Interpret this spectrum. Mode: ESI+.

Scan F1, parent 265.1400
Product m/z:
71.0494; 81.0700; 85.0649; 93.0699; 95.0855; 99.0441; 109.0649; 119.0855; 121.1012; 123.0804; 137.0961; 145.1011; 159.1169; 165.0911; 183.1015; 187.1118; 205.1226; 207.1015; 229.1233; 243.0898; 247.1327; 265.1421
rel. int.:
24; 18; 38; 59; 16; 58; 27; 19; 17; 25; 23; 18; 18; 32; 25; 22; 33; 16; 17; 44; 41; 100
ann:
C4H7O+; C6H9+; C5H9O+; C7H9+; C7H11+; C5H7O2+; C7H9O+; C9H11+; C9H13+; C8H11O+; C9H13O+; C11H13+; C12H15+; C10H13O2+; C10H15O3+ (loss of C3H7NaO); C13H15O+ (loss of H7NaO3); C13H17O2+ (loss of H5NaO2); -; -; -; -; C13H22NaO4+ (precursor)
Likely formula C13H22O4 ([M+Na]+, ion C13H22NaO4+). Another ion of the same compound would help confirm this. It comes off at 2.6 min.

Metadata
Source: Homo sapiens
Acquired on: Q Exactive
Material: arm skin swab
Extract: ethanol-water (9:1)
Method: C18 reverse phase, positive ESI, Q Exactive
Time: day 3
